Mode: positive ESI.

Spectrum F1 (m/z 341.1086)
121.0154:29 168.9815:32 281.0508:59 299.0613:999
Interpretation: Reads as siloxane background ion. This scan alone may not settle the call. (p = 0.93). Observed at 1.0 min.

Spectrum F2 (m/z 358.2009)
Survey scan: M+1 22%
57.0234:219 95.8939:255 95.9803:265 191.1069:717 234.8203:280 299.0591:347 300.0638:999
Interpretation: Ion formula C21H28NO4+; adduct and structure open. This scan alone may not settle the call. Much of the strong signal is not assigned to this ion. Observed at 0.8 min.

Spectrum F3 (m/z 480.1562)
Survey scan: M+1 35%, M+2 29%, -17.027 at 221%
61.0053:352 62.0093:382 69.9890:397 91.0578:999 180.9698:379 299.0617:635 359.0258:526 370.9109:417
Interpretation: Reads as siloxane background ion. This scan alone may not settle the call. (p = 0.93). Observed at 0.8 min.

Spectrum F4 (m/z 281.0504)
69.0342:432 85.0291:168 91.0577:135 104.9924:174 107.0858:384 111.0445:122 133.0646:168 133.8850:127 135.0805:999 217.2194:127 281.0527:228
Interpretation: Reads as siloxane background ion. This scan alone may not settle the call. (p = 0.93). Observed at 0.9 min.

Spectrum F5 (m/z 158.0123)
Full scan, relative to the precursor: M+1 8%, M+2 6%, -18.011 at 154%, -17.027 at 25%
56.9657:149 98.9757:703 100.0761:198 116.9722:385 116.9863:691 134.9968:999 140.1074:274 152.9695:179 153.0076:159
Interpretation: Reads as inorganic or metal-containing ion. (p = 0.80). Observed at 0.9 min.

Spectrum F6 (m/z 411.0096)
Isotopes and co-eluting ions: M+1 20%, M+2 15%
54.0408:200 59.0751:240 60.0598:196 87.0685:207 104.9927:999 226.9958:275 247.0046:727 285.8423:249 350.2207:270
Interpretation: Tentative formulas, best first: C10H13N4O10P2+ (54% of fragment height). Observed at 0.9 min.

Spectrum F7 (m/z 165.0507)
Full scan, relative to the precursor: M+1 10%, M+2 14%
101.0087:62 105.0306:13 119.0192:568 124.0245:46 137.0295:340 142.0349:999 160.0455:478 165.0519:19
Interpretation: Likely magnesium adduct ion: MgC6H9N2O2+. (p = 0.94). Observed at 0.8 min.

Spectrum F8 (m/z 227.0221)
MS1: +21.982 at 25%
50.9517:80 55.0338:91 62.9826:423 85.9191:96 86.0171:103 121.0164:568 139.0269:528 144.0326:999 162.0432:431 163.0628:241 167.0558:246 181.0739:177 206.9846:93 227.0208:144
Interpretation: Tentative formulas, best first: C9H8ClN2O3+ (47% of fragment height). Observed at 1.0 min.

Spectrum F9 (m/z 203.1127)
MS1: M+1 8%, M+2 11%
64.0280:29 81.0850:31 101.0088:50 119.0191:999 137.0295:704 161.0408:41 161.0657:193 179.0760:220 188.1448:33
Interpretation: Likely magnesium adduct ion: MgC8H19O4+. (p = 0.80). Observed at 0.9 min.

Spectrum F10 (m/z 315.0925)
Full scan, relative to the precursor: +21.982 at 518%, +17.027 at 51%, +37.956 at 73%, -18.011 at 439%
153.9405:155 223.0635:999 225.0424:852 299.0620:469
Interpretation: Reads as siloxane background ion. (p = 0.95). Observed at 0.9 min.

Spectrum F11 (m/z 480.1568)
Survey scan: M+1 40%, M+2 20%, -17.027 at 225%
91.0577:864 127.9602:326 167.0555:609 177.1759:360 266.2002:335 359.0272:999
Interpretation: Reads as siloxane background ion. (p = 0.95). Observed at 0.9 min.

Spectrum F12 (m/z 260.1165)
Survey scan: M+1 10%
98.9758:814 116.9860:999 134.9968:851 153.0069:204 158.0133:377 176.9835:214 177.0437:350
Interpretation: Likely calcium adduct ion: CaC10H22NO4+. (p = 0.93). Observed at 0.8 min.

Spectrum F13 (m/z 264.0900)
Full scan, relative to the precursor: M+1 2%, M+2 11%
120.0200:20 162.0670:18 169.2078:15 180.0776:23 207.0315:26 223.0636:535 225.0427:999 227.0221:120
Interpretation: Reads as siloxane background ion. (p = 0.95). Observed at 0.9 min.

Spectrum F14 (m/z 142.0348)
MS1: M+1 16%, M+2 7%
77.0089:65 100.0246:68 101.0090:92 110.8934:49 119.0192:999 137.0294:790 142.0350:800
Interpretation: Likely magnesium adduct ion: MgC4H8NO3+. (p = 0.95). Observed at 0.8 min.

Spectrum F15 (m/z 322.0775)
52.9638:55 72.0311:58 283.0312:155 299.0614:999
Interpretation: Reads as siloxane background ion. This scan alone may not settle the call. (p = 0.93). Observed at 0.9 min.

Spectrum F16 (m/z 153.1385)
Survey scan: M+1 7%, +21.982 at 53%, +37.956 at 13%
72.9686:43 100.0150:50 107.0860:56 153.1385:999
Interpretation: Ion formula C9H17N2+; adduct and structure open. Observed at 0.9 min.

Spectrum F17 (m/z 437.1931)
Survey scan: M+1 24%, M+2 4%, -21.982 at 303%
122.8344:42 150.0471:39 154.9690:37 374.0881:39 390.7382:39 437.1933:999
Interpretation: Best ion formula, uncertain: C24H30NaO6+. This scan alone may not settle the call. Observed at 0.9 min.

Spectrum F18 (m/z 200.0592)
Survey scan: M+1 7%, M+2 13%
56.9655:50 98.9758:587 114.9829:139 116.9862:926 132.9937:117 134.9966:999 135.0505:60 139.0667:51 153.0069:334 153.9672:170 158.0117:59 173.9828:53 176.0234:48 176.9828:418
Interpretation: Likely calcium adduct ion: CaC8H13N2Na+. (p = 0.68). Observed at 0.8 min.

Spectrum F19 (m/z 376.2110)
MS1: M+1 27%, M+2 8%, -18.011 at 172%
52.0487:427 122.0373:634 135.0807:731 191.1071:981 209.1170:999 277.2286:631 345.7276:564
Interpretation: Likely Bisphenol A (2,3-dihydroxypropyl) glycidyl ether, CC(C)(c1ccc(OCC(O)CO)cc1)c1ccc(OCC2CO2)cc1 (C21H26O5, [M+NH4]+). (p = 0.76). Observed at 0.8 min.
Structure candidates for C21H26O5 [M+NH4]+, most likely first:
  Bisphenol A (2,3-dihydroxypropyl) glycidyl ether, CC(C)(c1ccc(OCC(O)CO)cc1)c1ccc(OCC2CO2)cc1 (0.76)
  COC(O)COc1ccc(C(C)(C)c2ccc(OCC3CO3)cc2)cc1 (0.05)
  something else (0.19)
Peaks:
  122.0373 C7H6O2+•
  135.0807 C9H11O+
  191.1071 C12H15O2+ from *C(C)(C)c1ccc(OCC2CO2)cc1
  209.1170 C12H17O3+ from *C(C)(C)c1ccc(OCC(O)CO)cc1

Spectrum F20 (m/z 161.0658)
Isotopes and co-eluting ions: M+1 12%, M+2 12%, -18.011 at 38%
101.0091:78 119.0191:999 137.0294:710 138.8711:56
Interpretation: Likely magnesium adduct ion: MgC5H13O4+. (p = 0.81). Observed at 0.9 min.

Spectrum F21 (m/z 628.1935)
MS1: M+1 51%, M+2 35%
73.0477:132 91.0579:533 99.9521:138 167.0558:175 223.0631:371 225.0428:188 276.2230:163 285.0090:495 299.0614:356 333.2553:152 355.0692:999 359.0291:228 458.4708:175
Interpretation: Reads as siloxane background ion. (p = 0.95). Observed at 0.8 min.

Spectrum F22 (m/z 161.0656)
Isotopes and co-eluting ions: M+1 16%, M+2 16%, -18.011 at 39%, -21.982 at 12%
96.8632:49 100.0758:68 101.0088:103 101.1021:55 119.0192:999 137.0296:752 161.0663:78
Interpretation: Likely magnesium adduct ion: MgC5H13O4+. (p = 0.81). Observed at 0.8 min.

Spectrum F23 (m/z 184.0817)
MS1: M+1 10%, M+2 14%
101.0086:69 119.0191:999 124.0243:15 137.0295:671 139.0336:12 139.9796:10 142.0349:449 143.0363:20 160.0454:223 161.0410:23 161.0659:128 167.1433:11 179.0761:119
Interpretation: Likely magnesium adduct ion: MgC7H14NO3+. (p = 0.67). Observed at 0.9 min.

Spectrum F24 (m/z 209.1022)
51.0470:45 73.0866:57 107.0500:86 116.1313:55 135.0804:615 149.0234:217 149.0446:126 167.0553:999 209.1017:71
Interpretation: Best ion formula, uncertain: C8H17O6+. (p = 0.56) The spectrum may be mixed. Observed at 0.9 min.
Structure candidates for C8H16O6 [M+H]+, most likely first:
  propan-2-yl (2S,3R,4R)-2,3,4,5-tetrahydroxypentanoate, CC(C)OC(=O)C(O)C(O)C(O)CO (0.19)
  something else (0.81)
Peaks:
  107.0500 C7H7O+
  149.0446 C5H9O5+
  167.0553 C5H11O6+
  209.1017 C8H17O6+ (precursor)

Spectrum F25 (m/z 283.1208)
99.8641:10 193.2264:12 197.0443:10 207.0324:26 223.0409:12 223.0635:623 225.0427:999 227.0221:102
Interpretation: Reads as siloxane background ion. (p = 0.95). Observed at 0.9 min.

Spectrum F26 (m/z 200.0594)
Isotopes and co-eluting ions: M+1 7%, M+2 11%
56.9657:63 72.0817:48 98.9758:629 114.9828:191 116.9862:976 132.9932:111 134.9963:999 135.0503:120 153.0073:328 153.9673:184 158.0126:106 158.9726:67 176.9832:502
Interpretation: Likely calcium adduct ion: CaC8H13N2Na+. (p = 0.68). Observed at 1.0 min.

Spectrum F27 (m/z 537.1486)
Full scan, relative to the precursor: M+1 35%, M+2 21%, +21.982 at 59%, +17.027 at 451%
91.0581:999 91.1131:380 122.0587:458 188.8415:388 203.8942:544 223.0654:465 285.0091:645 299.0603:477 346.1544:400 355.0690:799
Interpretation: Reads as siloxane background ion. This scan alone may not settle the call. (p = 0.93). Observed at 0.8 min.

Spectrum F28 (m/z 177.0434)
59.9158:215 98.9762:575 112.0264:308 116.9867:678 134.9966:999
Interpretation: Likely calcium adduct ion: CaC5H13O4+. This scan alone may not settle the call. (p = 0.94) The spectrum may be mixed. Observed at 0.9 min.

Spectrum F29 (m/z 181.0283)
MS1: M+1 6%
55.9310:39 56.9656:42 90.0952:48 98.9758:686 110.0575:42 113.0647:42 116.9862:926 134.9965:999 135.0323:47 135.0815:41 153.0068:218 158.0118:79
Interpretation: Likely calcium adduct ion: CaC6H9N2O2+. (p = 0.89). Observed at 0.9 min.

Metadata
Organism: Homo sapiens
Acquired on: Thermo Scientific Q Exactive Orbitrap
This injection: time: 12 months after transplantation; treatment: intracerebroventricular transplantation of allogeneic neural stem cells; clinical group: secondary progressive multiple sclerosis; method: lipidomics positive mode; material: cerebrospinal fluid; time group: FU12
Study: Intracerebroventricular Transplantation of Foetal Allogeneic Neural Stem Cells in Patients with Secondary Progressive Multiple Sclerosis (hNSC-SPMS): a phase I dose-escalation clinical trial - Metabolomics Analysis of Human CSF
